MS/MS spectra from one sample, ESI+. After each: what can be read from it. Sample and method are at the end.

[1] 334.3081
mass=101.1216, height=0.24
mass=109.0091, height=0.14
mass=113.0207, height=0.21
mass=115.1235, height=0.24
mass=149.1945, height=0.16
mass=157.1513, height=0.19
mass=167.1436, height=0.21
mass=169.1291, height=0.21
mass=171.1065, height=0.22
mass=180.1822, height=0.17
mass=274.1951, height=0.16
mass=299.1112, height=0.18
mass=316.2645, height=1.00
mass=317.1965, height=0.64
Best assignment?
Tentative composition C22H40NO+. This scan alone may not settle the call. Much of the strong signal is not assigned to this ion. Eluted at 37.4 min.

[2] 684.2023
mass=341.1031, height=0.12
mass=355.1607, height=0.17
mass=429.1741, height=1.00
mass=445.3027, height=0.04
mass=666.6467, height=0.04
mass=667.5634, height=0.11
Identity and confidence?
Likely siloxane background ion. This scan alone may not settle the call. Eluted at 37.4 min.

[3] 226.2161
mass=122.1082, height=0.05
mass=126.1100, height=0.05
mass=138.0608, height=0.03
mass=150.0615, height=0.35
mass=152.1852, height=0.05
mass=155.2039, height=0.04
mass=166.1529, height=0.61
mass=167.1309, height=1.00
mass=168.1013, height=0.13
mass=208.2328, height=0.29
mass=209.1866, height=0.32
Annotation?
Tentative composition C14H28NO+. Much of the strong signal is not assigned to this ion. Eluted at 37.5 min.

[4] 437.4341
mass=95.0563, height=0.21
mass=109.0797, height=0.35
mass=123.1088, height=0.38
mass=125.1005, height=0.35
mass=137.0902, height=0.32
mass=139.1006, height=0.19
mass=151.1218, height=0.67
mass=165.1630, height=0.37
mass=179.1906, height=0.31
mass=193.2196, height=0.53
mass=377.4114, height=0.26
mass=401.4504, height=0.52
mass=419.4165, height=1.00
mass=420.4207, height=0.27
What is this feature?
Ion formula C29H57O2+; adduct and structure open. This scan alone may not settle the call. Much of the strong signal is not assigned to this ion. Eluted at 37.7 min.

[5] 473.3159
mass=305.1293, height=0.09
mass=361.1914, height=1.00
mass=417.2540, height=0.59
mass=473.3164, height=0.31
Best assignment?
Likely formula C29H45O3P ([M+H]+, ion C29H46O3P+). Class: Benzene and substituted derivatives. Eluted at 37.7 min.
Candidates for C29H45O3P [M+H]+, with the chance of each: CC(C)(C)c1ccc(OP(C)(=O)Oc2ccc(C(C)(C)C)cc2C(C)(C)C)c(C(C)(C)C)c1 0.30 | bis(2,4-ditert-butylphenyl) methyl phosphite, COP(Oc1ccc(C(C)(C)C)cc1C(C)(C)C)Oc1ccc(C(C)(C)C)cc1C(C)(C)C 0.11 | Cc1cc(C(C)(C)C)c(OP(O)Oc2ccc(C(C)(C)C)cc2C(C)(C)C)c(C(C)(C)C)c1 0.04 | Cc1cc(C(C)(C)C)cc(C(C)(C)C)c1OP(O)Oc1ccc(C(C)(C)C)cc1C(C)(C)C 0.03 | not listed 0.52
Peak assignments: 305.1293: C17H22O3P+ | 361.1914: C21H30O3P+ | 417.2540: C25H38O3P+ (C4H8 lost) | 473.3164: C29H46O3P+ (precursor)

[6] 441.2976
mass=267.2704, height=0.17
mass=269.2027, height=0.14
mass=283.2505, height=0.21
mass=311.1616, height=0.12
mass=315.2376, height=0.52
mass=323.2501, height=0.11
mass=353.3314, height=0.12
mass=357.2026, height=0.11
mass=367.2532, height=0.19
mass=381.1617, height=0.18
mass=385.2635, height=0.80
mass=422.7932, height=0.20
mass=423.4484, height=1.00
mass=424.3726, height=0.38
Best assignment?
Tentative composition C26H42NaO4+. This scan alone may not settle the call. Eluted at 38.0 min.

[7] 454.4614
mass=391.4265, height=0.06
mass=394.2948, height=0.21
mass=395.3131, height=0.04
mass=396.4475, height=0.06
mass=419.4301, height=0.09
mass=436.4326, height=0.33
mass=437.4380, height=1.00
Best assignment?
Ion formula C29H60NO2+; adduct and structure open. Eluted at 38.0 min.

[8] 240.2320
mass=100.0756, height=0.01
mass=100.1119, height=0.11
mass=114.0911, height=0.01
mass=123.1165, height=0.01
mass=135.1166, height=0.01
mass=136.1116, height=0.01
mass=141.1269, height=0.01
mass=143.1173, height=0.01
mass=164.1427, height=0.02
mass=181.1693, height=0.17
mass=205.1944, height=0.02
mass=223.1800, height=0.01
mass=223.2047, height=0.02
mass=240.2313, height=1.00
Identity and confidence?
Tentative composition C15H30NO+. Eluted at 38.0 min.

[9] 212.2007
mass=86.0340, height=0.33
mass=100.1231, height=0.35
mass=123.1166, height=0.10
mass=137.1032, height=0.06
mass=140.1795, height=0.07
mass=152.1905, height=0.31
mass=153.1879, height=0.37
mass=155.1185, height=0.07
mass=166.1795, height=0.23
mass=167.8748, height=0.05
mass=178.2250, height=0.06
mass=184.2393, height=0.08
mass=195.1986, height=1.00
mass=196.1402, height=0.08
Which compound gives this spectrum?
Tentative composition C13H26NO+. Much of the strong signal is not assigned to this ion. Eluted at 38.1 min.

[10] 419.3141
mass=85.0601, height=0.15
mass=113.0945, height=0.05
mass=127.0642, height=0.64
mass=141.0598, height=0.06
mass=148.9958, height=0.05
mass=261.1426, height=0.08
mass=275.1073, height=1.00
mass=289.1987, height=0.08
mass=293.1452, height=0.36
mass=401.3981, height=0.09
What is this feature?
Tentative composition C26H43O4+. This scan alone may not settle the call. Much of the strong signal is not assigned to this ion. Eluted at 38.1 min.

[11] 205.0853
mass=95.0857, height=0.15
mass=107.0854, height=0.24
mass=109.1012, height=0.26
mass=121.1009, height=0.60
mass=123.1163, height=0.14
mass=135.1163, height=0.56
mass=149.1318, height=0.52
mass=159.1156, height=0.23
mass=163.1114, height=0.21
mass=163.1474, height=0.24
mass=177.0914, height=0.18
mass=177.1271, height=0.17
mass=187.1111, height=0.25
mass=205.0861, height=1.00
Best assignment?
Ion formula C12H13O3+; adduct and structure open. Eluted at 38.2 min.

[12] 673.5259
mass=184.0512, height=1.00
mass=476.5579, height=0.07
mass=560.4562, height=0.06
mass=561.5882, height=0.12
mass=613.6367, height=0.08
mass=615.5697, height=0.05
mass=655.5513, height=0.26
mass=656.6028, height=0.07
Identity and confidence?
Tentative composition C37H74N2O6P+. Eluted at 38.3 min.

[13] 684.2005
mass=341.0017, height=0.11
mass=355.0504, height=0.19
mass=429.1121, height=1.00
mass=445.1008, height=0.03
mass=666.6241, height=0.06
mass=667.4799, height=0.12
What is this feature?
Likely siloxane background ion. This scan alone may not settle the call. Eluted at 38.4 min.

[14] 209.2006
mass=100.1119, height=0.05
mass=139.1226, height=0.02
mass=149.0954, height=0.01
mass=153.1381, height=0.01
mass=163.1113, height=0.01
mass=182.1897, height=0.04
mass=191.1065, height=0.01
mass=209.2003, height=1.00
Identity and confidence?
Likely formula C13H24N2 ([M+H]+, ion C13H25N2+). Eluted at 38.5 min.
Peak assignments: 100.1119: C6H14N+ | 139.1226: C8H15N2+ (C5H10 lost) | 153.1381: C9H17N2+ (C4H8 lost) | 182.1897: C12H24N+ (HCN lost) | 209.2003: C13H25N2+ (precursor)

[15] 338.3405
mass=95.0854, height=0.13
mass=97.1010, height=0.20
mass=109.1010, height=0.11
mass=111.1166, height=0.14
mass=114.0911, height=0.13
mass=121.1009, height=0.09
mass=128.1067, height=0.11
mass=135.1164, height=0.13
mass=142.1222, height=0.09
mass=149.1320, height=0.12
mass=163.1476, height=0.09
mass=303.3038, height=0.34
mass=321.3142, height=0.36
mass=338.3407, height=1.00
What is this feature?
A weak lead: FA 22:1 amide, C22H43NO, [M+H]+. Eluted at 38.5 min.
Peak assignments: 95.0854: C7H11+ | 97.1010: C7H13+ | 109.1010: C8H13+ | 111.1166: C8H15+ | 114.0911: C6H12NO+ | 121.1009: C9H13+ | 128.1067: C7H14NO+ | 135.1164: C10H15+ | 142.1222: C8H16NO+ | 149.1320: C11H17+ | 163.1476: C12H19+ | 303.3038: C22H39+ (H2O + NH3 lost) | 321.3142: C22H41O+ (NH3 lost) | 338.3407: C22H44NO+ (precursor)

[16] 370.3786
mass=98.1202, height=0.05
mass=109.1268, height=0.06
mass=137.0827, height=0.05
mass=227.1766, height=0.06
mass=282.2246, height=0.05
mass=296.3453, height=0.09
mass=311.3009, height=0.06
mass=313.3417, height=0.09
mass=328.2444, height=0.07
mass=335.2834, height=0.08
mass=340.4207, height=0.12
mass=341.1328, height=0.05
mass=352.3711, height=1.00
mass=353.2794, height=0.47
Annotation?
Tentative composition C22H48N3O+. This scan alone may not settle the call. Eluted at 38.7 min.

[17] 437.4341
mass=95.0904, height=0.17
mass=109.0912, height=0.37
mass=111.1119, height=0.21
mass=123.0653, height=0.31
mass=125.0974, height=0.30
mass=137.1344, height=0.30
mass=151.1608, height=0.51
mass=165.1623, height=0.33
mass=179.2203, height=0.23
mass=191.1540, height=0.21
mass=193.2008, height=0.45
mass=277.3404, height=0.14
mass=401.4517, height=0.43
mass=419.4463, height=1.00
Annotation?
Ion formula C29H57O2+; adduct and structure open. This scan alone may not settle the call. Much of the strong signal is not assigned to this ion. Eluted at 38.7 min.

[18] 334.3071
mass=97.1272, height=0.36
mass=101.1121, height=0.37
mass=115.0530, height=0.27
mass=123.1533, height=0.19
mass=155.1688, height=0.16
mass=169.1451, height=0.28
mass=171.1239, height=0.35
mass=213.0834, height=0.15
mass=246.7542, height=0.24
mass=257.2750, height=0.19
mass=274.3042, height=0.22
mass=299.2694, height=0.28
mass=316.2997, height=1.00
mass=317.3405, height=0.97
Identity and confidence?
Tentative composition C22H40NO+. This scan alone may not settle the call. Eluted at 38.7 min.

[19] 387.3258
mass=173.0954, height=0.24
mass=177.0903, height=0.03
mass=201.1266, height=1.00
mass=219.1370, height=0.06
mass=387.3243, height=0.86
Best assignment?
Tentative composition C26H43O2+. Eluted at 38.7 min.
Peak assignments: 173.0954: C12H13O+ | 201.1266: C14H17O+ | 219.1370: C14H19O2+ | 387.3243: C26H43O2+ (precursor)

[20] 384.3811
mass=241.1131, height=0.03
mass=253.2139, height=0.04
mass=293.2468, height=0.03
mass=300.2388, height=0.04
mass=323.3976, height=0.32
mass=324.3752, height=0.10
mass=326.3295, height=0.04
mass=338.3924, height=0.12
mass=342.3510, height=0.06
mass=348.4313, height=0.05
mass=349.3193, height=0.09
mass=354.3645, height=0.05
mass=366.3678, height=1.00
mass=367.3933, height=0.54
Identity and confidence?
Ion formula C24H50NO2+; adduct and structure open. This scan alone may not settle the call. Eluted at 38.8 min.

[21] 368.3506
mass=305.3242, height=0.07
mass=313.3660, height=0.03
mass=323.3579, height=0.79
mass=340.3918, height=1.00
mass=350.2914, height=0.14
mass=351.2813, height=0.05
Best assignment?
Tentative composition C23H46NO2+. This scan alone may not settle the call. Much of the strong signal is not assigned to this ion. Eluted at 38.9 min.

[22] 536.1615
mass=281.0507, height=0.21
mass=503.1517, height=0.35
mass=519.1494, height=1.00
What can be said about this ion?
Likely siloxane background ion. This scan alone may not settle the call. Eluted at 39.1 min.

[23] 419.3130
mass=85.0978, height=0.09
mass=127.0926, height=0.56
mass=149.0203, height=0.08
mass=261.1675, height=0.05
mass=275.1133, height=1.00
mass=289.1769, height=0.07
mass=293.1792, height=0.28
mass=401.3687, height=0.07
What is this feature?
Tentative composition C26H43O4+. This scan alone may not settle the call. Much of the strong signal is not assigned to this ion. Eluted at 39.2 min.

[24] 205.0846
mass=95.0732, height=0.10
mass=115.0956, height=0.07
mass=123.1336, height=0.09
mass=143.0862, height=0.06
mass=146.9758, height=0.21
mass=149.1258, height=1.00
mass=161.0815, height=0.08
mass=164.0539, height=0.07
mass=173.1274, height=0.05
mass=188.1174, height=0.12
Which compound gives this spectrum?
Tentative composition C12H13O3+. This scan alone may not settle the call. Much of the strong signal is not assigned to this ion. Eluted at 39.3 min.

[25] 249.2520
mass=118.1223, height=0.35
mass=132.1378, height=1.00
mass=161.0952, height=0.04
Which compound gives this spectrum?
Small ions: 132.1378 C7H18NO+, 118.1223 C6H16NO+. Eluted at 39.3 min.

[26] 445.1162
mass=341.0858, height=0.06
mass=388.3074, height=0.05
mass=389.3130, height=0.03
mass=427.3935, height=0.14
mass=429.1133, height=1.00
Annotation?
Likely siloxane background ion. This scan alone may not settle the call. Eluted at 39.4 min.

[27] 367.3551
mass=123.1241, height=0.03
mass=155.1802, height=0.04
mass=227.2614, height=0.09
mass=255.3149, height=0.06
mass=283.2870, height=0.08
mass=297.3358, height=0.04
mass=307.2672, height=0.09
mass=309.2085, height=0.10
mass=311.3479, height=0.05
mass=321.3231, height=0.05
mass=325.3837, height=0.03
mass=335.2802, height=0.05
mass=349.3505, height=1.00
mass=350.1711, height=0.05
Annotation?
Tentative composition C24H47O2+. Much of the strong signal is not assigned to this ion. Eluted at 39.5 min.

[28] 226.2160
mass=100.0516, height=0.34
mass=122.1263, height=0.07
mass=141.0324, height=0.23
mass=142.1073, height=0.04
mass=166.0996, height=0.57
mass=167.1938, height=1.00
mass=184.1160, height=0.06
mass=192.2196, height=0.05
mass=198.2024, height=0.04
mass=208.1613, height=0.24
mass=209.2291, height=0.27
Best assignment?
Tentative composition C14H28NO+. This scan alone may not settle the call. Much of the strong signal is not assigned to this ion. Eluted at 39.7 min.

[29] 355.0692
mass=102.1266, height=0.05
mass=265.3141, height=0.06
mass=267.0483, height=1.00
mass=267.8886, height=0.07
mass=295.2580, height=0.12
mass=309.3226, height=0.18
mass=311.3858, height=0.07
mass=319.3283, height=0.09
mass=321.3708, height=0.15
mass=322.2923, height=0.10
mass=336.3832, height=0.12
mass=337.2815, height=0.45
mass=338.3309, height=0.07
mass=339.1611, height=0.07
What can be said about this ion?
Likely siloxane background ion. This scan alone may not settle the call. Eluted at 39.7 min.

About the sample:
Organism or sample type: Homo sapiens
MS platform: LTQ Orbitrap Velos
Study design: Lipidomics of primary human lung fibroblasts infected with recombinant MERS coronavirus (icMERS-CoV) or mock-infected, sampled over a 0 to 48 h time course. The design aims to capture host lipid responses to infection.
Treatment: icMERS-CoV infection
Time: 48 h
Method: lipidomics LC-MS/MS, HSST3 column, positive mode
Material: primary lung fibroblasts
Title: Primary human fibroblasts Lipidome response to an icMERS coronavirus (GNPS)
